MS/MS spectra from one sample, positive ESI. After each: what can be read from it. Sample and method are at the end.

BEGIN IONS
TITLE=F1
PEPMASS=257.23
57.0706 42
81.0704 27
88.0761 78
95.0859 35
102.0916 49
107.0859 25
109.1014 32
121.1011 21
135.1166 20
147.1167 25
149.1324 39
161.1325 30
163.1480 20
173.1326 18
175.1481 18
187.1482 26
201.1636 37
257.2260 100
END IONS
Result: By mass alone: 57.0706 C4H9+. Retention time: 431 s.

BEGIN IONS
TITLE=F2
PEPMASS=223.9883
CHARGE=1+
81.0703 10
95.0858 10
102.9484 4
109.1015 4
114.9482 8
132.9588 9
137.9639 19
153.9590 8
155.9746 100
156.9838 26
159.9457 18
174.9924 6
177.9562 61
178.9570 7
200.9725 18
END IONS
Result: Likely inorganic or metal-containing ion. Confidence 0.80. Retention time: 431 s.

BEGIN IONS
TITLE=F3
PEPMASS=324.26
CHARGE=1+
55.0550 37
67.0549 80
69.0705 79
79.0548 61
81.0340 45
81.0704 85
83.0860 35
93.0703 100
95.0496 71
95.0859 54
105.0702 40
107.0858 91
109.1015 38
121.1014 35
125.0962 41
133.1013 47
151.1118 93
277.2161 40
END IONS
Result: By mass alone: 109.1015 C8H13+, 107.0858 C8H11+, 105.0702 C8H9+, 95.0859 C7H11+, 95.0496 C6H7O+, 93.0703 C7H9+, 83.0860 C6H11+, 81.0704 C6H9+, 81.0340 C5H5O+, 79.0548 C6H7+, 69.0705 C5H9+, 67.0549 C5H7+. Retention time: 432 s.

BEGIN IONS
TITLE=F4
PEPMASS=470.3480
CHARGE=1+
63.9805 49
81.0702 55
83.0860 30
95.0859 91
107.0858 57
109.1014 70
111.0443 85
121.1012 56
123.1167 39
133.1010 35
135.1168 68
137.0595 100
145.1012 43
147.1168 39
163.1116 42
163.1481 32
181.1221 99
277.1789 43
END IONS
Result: By mass alone: 163.1481 C12H19+, 163.1116 C11H15O+, 147.1168 C11H15+, 145.1012 C11H13+, 123.1167 C9H15+, 111.0443 C6H7O2+, 109.1014 C8H13+, 107.0858 C8H11+, 95.0859 C7H11+, 83.0860 C6H11+, 81.0702 C6H9+. Retention time: 434 s.

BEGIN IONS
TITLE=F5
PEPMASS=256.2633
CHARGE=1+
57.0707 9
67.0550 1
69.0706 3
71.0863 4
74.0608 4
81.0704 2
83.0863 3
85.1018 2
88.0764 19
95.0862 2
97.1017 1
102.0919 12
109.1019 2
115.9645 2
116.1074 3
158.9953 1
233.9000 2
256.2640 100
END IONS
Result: By mass alone: 116.1074 C6H14NO+, 102.0919 C5H12NO+, 97.1017 C7H13+, 88.0764 C4H10NO+, 85.1018 C6H13+, 83.0863 C6H11+. Retention time: 434 s.

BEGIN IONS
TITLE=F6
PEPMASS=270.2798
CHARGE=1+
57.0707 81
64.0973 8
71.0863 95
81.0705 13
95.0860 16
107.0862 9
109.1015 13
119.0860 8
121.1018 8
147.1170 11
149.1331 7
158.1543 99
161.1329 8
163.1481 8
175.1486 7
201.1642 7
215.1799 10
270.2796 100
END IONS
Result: By mass alone: 158.1543 C9H20NO+. Retention time: 434 s.

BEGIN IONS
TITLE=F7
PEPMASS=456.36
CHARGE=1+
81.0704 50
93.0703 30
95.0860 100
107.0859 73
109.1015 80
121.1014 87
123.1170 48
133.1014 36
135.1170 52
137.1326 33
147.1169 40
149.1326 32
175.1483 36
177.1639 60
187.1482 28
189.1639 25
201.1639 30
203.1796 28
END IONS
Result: By mass alone: 149.1326 C11H17+, 147.1169 C11H15+, 137.1326 C10H17+, 123.1170 C9H15+, 109.1015 C8H13+, 107.0859 C8H11+, 95.0860 C7H11+, 93.0703 C7H9+, 81.0704 C6H9+. Retention time: 435 s.

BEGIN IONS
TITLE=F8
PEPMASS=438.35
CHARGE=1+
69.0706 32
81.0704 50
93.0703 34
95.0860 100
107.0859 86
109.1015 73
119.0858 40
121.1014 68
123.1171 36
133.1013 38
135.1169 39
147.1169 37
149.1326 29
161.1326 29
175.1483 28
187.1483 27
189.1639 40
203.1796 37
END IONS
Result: By mass alone: 161.1326 C12H17+, 149.1326 C11H17+, 147.1169 C11H15+, 123.1171 C9H15+, 119.0858 C9H11+, 109.1015 C8H13+, 107.0859 C8H11+, 95.0860 C7H11+, 93.0703 C7H9+, 81.0704 C6H9+, 69.0706 C5H9+. Retention time: 436 s.

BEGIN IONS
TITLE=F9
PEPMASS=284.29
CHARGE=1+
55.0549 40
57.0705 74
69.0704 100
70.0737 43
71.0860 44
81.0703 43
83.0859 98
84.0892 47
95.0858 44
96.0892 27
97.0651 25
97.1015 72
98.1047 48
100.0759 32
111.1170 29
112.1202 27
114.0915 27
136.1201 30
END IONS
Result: By mass alone: 83.0859 C6H11+, 81.0703 C6H9+, 71.0860 C5H11+, 69.0704 C5H9+, 57.0705 C4H9+, 55.0549 C4H7+. Retention time: 437 s.

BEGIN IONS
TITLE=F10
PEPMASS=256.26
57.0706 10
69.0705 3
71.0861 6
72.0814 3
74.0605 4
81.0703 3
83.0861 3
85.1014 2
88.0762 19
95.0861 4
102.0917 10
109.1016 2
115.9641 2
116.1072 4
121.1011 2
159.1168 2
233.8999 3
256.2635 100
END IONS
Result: No annotation. Retention time: 438 s.

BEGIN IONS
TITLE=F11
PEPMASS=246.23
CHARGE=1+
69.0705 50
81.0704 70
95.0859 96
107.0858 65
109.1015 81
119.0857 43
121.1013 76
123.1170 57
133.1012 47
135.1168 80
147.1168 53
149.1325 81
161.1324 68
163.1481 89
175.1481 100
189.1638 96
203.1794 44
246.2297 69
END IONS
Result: Tentative composition C18H29+. The selected precursor is its M+1 isotope peak. Confidence 0.88. Retention time: 440 s.

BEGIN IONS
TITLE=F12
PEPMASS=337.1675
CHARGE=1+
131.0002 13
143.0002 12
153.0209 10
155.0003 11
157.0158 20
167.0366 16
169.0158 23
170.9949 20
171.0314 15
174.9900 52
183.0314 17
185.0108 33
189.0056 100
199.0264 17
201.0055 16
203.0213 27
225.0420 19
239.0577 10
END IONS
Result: Likely metal adduct ion. Confidence 0.88. Retention time: 440 s.

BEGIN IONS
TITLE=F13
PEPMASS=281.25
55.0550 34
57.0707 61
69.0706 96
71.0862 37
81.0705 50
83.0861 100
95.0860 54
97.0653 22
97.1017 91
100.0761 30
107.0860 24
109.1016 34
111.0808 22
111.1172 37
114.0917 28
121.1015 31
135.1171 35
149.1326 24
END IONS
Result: By mass alone: 97.0653 C6H9O+, 95.0860 C7H11+, 83.0861 C6H11+, 81.0705 C6H9+, 71.0862 C5H11+, 69.0706 C5H9+. Retention time: 440 s.

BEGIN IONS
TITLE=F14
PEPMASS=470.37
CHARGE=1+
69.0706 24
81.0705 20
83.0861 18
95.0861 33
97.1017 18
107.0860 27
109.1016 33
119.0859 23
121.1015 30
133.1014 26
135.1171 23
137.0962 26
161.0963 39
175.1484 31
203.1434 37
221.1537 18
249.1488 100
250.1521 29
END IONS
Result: Tentative composition C31H49O3+. The selected precursor is its M+1 isotope peak. Confidence 0.74. Retention time: 441 s.

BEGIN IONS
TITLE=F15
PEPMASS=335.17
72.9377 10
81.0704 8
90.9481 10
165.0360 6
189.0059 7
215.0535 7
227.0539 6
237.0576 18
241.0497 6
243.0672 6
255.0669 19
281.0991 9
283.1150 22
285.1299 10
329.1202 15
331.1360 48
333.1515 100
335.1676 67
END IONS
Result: By mass alone: 81.0704 C6H9+. Retention time: 441 s.

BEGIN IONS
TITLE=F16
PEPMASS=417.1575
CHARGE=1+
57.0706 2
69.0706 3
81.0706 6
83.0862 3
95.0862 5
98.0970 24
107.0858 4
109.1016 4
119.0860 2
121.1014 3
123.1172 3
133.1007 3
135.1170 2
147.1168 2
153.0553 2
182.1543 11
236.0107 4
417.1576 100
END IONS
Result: By mass alone: 153.0553 C8H9O3+, 147.1168 C11H15+, 123.1172 C9H15+, 119.0860 C9H11+, 109.1016 C8H13+, 107.0858 C8H11+, 98.0970 C6H12N+, 95.0862 C7H11+, 83.0862 C6H11+, 81.0706 C6H9+. Retention time: 441 s.

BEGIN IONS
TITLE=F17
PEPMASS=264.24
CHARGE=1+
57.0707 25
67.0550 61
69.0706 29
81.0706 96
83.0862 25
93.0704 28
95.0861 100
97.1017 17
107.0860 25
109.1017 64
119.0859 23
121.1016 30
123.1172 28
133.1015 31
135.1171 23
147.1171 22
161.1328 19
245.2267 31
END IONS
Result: Ion formula C18H31O+; adduct and structure open. The selected precursor is its M+1 isotope peak. Confidence 0.98. Retention time: 441 s.

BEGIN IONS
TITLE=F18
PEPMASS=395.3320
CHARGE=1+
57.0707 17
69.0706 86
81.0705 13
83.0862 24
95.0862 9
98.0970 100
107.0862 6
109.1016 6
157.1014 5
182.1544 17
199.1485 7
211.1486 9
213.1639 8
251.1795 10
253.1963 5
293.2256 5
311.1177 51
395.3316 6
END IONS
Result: By mass alone: 157.1014 C12H13+, 109.1016 C8H13+, 107.0862 C8H11+, 98.0970 C6H12N+, 95.0862 C7H11+, 83.0862 C6H11+, 81.0705 C6H9+. Retention time: 442 s.

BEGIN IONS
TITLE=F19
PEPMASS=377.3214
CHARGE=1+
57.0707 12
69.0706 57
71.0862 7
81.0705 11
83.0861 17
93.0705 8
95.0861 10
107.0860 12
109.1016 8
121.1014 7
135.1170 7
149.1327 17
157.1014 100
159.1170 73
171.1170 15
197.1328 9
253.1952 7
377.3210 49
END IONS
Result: By mass alone: 171.1170 C13H15+, 159.1170 C12H15+, 157.1014 C12H13+, 149.1327 C11H17+, 109.1016 C8H13+, 107.0860 C8H11+, 95.0861 C7H11+, 93.0705 C7H9+, 83.0861 C6H11+, 81.0705 C6H9+, 71.0862 C5H11+. Retention time: 442 s.

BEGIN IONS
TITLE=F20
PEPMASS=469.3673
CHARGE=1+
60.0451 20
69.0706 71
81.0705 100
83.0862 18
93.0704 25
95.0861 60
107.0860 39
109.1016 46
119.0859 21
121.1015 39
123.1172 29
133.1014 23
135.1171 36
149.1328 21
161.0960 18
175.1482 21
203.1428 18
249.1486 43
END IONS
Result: By mass alone: 149.1328 C11H17+, 123.1172 C9H15+, 119.0859 C9H11+, 109.1016 C8H13+, 107.0860 C8H11+, 95.0861 C7H11+, 93.0704 C7H9+, 83.0862 C6H11+, 81.0705 C6H9+. Retention time: 443 s.

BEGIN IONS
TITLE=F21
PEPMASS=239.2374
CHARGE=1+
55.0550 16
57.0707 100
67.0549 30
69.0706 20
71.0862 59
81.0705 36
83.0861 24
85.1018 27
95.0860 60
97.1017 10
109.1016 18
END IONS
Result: By mass alone: 109.1016 C8H13+, 97.1017 C7H13+, 95.0860 C7H11+, 85.1018 C6H13+, 83.0861 C6H11+, 81.0705 C6H9+, 71.0862 C5H11+, 69.0706 C5H9+, 67.0549 C5H7+. Retention time: 444 s.

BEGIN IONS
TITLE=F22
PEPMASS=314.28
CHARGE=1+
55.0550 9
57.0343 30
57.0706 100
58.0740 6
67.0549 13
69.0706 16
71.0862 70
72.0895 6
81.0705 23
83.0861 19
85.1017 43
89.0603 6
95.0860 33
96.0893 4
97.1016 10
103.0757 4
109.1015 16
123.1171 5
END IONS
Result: By mass alone: 109.1015 C8H13+, 97.1016 C7H13+, 95.0860 C7H11+, 89.0603 C4H9O2+, 85.1017 C6H13+, 83.0861 C6H11+, 81.0705 C6H9+, 71.0862 C5H11+, 69.0706 C5H9+, 67.0549 C5H7+. Retention time: 444 s.

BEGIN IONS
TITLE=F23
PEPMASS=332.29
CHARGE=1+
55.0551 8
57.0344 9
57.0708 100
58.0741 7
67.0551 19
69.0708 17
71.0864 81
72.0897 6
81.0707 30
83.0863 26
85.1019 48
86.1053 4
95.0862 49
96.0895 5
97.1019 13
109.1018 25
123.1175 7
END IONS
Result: By mass alone: 123.1175 C9H15+, 109.1018 C8H13+, 97.1019 C7H13+, 95.0862 C7H11+. Retention time: 444 s.

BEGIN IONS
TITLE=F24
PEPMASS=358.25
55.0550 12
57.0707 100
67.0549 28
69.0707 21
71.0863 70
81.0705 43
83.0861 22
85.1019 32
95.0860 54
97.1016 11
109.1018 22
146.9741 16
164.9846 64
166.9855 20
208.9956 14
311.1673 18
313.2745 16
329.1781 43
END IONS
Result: By mass alone: 109.1018 C8H13+, 97.1016 C7H13+, 95.0860 C7H11+, 85.1019 C6H13+, 83.0861 C6H11+, 81.0705 C6H9+, 67.0549 C5H7+. Retention time: 445 s.

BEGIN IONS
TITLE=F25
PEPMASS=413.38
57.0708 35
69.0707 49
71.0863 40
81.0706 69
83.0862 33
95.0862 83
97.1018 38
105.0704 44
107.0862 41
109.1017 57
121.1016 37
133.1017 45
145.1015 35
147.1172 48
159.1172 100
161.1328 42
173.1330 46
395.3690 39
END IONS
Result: By mass alone: 173.1330 C13H17+, 161.1328 C12H17+, 159.1172 C12H15+, 147.1172 C11H15+, 145.1015 C11H13+, 109.1017 C8H13+, 107.0862 C8H11+, 105.0704 C8H9+, 97.1018 C7H13+, 95.0862 C7H11+, 83.0862 C6H11+, 81.0706 C6H9+. Retention time: 446 s.

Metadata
Organism or sample type: Euphorbiaceae
Mass spectrometer: Q-Exactive Plus
Preparation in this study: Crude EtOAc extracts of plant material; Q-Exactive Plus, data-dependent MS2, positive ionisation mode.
Extract: ethyl acetate
Material: plant crude extract
Setting: New Caledonia
Method: Q-Exactive Plus, ddMS2, positive mode
Dataset: New Caledonian Euphorbiaceae part1
